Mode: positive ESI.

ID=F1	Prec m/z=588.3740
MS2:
- mz=472.3022 relInt=5 ann=C30H38N3O2+
- mz=471.2950 relInt=11 ann=C26H39N4O4+
- mz=443.3080 relInt=12
- mz=441.3101 relInt=14
- mz=359.2193 relInt=10 ann=C17H31N2O6+
- mz=358.2192 relInt=55
- mz=340.2047 relInt=6 ann=C20H26N3O2+
- mz=325.2433 relInt=5
- mz=324.2357 relInt=32 ann=C22H30NO+
- mz=295.1456 relInt=5 ann=C18H19N2O2+
- mz=264.1534 relInt=11
- mz=263.1509 relInt=31
- mz=246.1418 relInt=18
- mz=245.1403 relInt=100
- mz=231.1820 relInt=23 ann=C10H23N4O2+
- mz=227.1871 relInt=6 ann=C11H23N4O+
- mz=218.1503 relInt=11
- mz=217.1456 relInt=75
- mz=212.1591 relInt=9
- mz=211.1585 relInt=60
- mz=199.1926 relInt=16 ann=C10H23N4+
- mz=184.1658 relInt=6
- mz=183.1644 relInt=45
- mz=120.1010 relInt=24
-> [M+H]+ of C31H49N5O6; a weak lead is CCC(C)C(NC(=O)C1CCCN1C(=O)C(N)Cc1ccccc1)C(=O)NC(CC(C)C)C(=O)NC(C(=O)O)C(C)C or something close to it. Class: Polypeptides. This scan alone may not settle the call. RT 4.0 min.
Structure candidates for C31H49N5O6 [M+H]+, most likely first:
  0.12 CCC(C)C(NC(=O)C(NC(=O)C1CCCN1C(=O)C(N)Cc1ccccc1)C(C)CC)C(=O)NC(C(=O)O)C(C)C
  0.03 CCC(C)C(NC(=O)C1CCCN1C(=O)C(N)Cc1ccccc1)C(=O)NC(CC(C)C)C(=O)NC(C(=O)O)C(C)C
  0.85 not listed

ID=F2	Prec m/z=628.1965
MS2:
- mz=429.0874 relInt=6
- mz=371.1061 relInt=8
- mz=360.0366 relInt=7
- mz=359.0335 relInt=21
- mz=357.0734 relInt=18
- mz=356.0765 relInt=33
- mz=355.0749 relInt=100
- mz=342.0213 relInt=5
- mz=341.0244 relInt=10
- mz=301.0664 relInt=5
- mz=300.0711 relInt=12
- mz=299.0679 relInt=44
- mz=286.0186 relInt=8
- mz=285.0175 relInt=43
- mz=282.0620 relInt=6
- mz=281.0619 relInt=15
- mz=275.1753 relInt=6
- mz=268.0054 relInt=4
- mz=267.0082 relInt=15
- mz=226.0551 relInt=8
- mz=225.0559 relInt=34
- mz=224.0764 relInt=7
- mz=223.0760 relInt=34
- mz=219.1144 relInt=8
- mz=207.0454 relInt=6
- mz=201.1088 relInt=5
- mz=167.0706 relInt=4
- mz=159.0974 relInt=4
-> Reads as siloxane background ion. This scan alone may not settle the call. RT 10.2 min.

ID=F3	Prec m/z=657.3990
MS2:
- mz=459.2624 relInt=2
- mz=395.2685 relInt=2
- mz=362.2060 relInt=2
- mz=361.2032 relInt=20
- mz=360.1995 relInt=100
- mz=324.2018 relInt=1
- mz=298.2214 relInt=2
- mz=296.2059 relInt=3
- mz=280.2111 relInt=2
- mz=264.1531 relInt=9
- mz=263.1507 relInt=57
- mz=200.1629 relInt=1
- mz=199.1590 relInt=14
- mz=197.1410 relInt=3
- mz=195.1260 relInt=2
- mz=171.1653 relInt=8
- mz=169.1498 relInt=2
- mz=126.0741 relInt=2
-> [M+H]+ of C34H52N6O7; a weak lead is CC(C)C(N)C(=O)NC(C(=O)NC(C(=O)N1CCCC1C(=O)N1CCCC1C(=O)NC(Cc1ccccc1)C(=O)O)C(C)C)C(C)C or something close to it. Class: Polypeptides. This scan alone may not settle the call. RT 3.6 min.
Structure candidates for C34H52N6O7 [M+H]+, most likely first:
  0.63 CC(C)C(N)C(=O)NC(C(=O)NC(C(=O)N1CCCC1C(=O)N1CCCC1C(=O)NC(Cc1ccccc1)C(=O)O)C(C)C)C(C)C
  0.37 not listed

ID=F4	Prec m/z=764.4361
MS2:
- mz=708.4046 relInt=7
- mz=707.8975 relInt=12
- mz=707.3951 relInt=17 ann=C37H56N4NaO8+
- mz=638.3508 relInt=2
- mz=527.8057 relInt=3
- mz=459.2607 relInt=3
- mz=409.2458 relInt=3
- mz=382.1770 relInt=5
- mz=362.2062 relInt=3
- mz=361.2012 relInt=17
- mz=360.1980 relInt=100
- mz=308.2052 relInt=6
- mz=264.1542 relInt=9
- mz=263.1494 relInt=46
- mz=211.1583 relInt=10
- mz=195.1311 relInt=3
- mz=183.1642 relInt=12
- mz=167.1349 relInt=3
- mz=126.0748 relInt=3
-> Ion formula probably C38H59N7NaO8+. Another ion of the same compound would help confirm this. RT 4.3 min.

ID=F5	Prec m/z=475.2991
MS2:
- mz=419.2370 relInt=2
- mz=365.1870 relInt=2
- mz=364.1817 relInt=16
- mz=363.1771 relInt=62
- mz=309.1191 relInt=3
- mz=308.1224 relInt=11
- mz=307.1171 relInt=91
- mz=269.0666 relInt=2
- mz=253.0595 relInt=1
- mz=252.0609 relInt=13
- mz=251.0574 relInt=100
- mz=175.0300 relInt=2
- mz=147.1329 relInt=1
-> Ion formula C28H44O4P+; adduct and structure open. This scan alone may not settle the call. Much of the strong signal is not assigned to this ion. RT 9.0 min.

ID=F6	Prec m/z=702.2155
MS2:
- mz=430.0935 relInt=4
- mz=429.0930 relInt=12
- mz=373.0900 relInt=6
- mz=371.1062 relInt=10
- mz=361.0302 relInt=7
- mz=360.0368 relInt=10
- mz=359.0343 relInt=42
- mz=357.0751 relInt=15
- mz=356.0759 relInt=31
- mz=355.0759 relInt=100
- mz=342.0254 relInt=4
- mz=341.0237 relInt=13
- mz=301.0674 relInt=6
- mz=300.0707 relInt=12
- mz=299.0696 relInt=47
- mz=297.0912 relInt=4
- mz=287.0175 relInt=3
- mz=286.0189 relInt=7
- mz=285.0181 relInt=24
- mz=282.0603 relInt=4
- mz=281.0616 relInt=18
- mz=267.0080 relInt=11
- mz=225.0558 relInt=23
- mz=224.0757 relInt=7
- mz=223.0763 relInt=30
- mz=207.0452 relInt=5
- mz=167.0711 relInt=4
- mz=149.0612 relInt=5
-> Reads as siloxane background ion. This scan alone may not settle the call. RT 10.8 min.

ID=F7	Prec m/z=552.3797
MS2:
- mz=552.3748 relInt=1 ann=C28H50N5O6+ precursor
- mz=439.2958 relInt=2
- mz=421.2858 relInt=1
- mz=342.2447 relInt=4
- mz=325.2381 relInt=1
- mz=324.2363 relInt=6 ann=C15H34NO6+
- mz=306.2294 relInt=4
- mz=255.1819 relInt=1
- mz=231.1707 relInt=1
- mz=230.1701 relInt=12
- mz=229.1676 relInt=100 ann=C10H21N4O2+
- mz=212.1604 relInt=5
- mz=211.1580 relInt=34
- mz=184.1668 relInt=2
- mz=183.1640 relInt=21
- mz=126.0746 relInt=1
-> C28H50N5O6+; most likely C28H49N5O6 as [M+H]+. No structure assigned. This scan alone may not settle the call. RT 3.9 min.
Structure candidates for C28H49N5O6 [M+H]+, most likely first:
  0.11 CCC(C)C(N)C(=O)N1CCCC1C(=O)NC(C(=O)N1CCCC1C(=O)NC(C(=O)O)C(C)CC)C(C)CC (in silico)
  0.04 CC(C)CC(N)C(=O)N1CCCC1C(=O)NC(CC(C)C)C(=O)N1CCCC1C(=O)NC(CC(C)C)C(=O)O
  0.85 not listed

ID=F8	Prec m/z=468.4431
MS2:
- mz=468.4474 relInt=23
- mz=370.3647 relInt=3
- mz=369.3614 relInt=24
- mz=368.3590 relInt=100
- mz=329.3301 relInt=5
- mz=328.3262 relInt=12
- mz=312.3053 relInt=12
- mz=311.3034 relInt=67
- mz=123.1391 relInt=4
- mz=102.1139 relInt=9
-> Ion formula probably C29H58NO3+. This scan alone may not settle the call. Much of the strong signal is not assigned to this ion. RT 8.8 min.

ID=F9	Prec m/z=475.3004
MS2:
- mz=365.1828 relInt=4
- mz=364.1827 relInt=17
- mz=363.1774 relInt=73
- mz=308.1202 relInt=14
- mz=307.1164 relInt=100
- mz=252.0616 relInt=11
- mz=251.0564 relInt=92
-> Ion formula C28H44O4P+; adduct and structure open. This scan alone may not settle the call. Much of the strong signal is not assigned to this ion. RT 11.2 min.

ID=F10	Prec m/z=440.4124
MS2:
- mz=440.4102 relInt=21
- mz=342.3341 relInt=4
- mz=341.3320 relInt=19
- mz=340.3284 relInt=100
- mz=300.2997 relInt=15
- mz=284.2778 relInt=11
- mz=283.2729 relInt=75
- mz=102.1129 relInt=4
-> Ion formula probably C27H54NO3+. This scan alone may not settle the call. Much of the strong signal is not assigned to this ion. RT 8.0 min.

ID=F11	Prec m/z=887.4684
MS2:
- mz=887.4720 relInt=30 ann=C46H63N8O10+ precursor
- mz=772.4053 relInt=8
- mz=744.4103 relInt=8
- mz=627.3487 relInt=11
- mz=562.2635 relInt=8
- mz=512.2886 relInt=12
- mz=505.2447 relInt=7
- mz=481.2859 relInt=20
- mz=480.2844 relInt=100
- mz=408.2007 relInt=11
- mz=383.2383 relInt=9
- mz=366.2253 relInt=19
- mz=365.2251 relInt=98
- mz=338.2343 relInt=14
- mz=337.2313 relInt=69
- mz=326.2122 relInt=10
- mz=268.1754 relInt=8
- mz=263.1485 relInt=8
- mz=261.1353 relInt=21
- mz=252.1460 relInt=15
- mz=245.1404 relInt=11
- mz=240.1809 relInt=10
- mz=233.1409 relInt=19
- mz=211.1566 relInt=11 ann=C10H19N4O+
- mz=183.1640 relInt=19
- mz=155.0982 relInt=27
- mz=136.0936 relInt=8
- mz=120.0988 relInt=7
-> C46H63N8O10+; most likely C46H62N8O10 as [M+H]+. No structure assigned. This scan alone may not settle the call. RT 3.9 min.
Structure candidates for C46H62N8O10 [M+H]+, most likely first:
  0.26 CCC(C)C(NC(=O)C1CCCN1C(=O)CNC(=O)C1CCCN1C(=O)C(Cc1ccccc1)NC(=O)C1CCCN1C(=O)C(N)Cc1ccc(O)cc1)C(=O)N1CCCC1C(=O)O
  0.74 not listed

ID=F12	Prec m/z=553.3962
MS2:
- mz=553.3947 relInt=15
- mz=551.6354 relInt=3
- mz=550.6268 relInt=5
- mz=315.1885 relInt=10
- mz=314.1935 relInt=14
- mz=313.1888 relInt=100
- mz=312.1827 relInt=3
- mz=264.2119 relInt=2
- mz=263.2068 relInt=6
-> Ion formula probably C30H58NaO5S+. This scan alone may not settle the call. Much of the strong signal is not assigned to this ion. RT 11.5 min.

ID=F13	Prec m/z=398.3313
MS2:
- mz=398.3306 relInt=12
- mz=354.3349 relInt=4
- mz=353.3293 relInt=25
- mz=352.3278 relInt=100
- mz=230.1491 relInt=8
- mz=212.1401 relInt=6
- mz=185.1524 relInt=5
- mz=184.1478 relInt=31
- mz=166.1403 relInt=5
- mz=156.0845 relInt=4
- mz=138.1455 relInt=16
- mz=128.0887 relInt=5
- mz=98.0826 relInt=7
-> Ion formula probably C23H44NO4+. This scan alone may not settle the call. RT 7.2 min.

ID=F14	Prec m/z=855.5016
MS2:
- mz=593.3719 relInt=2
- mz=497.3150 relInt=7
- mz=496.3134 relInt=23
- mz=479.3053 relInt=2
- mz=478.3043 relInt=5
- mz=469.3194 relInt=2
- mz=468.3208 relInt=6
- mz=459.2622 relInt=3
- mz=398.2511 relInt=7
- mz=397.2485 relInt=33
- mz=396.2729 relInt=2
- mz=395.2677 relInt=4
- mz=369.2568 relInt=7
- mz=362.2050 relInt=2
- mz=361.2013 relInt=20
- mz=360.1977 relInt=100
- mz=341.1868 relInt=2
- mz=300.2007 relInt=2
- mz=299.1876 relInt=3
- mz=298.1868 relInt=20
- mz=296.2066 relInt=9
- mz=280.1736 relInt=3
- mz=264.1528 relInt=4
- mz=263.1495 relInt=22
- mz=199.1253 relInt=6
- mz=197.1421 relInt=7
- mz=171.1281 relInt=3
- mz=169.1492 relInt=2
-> C43H67N8O10+; most likely C43H66N8O10 as [M+H]+. No structure assigned. RT 3.8 min.
Structure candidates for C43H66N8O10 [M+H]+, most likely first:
  0.16 CC(C)C(NC(=O)C(NC(=O)C1CCCN1C(=O)C(N)C(C)O)C(C)C)C(=O)NC(C(=O)N1CCCC1C(=O)N1CCCC1C(=O)NC(Cc1ccccc1)C(=O)O)C(C)C
  0.84 not listed

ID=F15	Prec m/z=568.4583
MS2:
- mz=568.4572 relInt=9 ann=C33H62NO6+ precursor
- mz=394.3709 relInt=8 ann=C25H48NO2+
- mz=370.3610 relInt=3
- mz=369.3608 relInt=22
- mz=368.3577 relInt=100 ann=C23H46NO2+
- mz=328.3266 relInt=3
- mz=312.3045 relInt=4
- mz=311.3035 relInt=43
- mz=123.1372 relInt=4
- mz=102.1129 relInt=10
-> C33H62NO6+; most likely C33H61NO6 as [M+H]+. No structure assigned. RT 8.8 min.
Structure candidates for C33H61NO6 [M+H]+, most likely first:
  0.22 CCCCCCCCCCCCCCCCCC(=O)OCCN1C(C)(C)CC(OC(=O)CCC(=O)O)CC1(C)C (in silico)
  0.78 not listed

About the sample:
Listed for the study as a whole: Xanthomonas retroflexus, Paenibacillus amylolyticus
Instrument: microTOF LC
Study design: Two co-isolated soil bacteria, Xanthomonas retroflexus and Paenibacillus amylolyticus, were spotted on agar alone or side by side. Agar plugs across the colonies and the interaction zone were extracted and analysed by LC-MS/MS metabolomics at 24 and 48 hours to see how the interaction changes the local chemistry.
Run details: time: 24 h; medium: 50% tryptic soy agar; extract: pooled methanol, butanol and ethyl acetate
Study: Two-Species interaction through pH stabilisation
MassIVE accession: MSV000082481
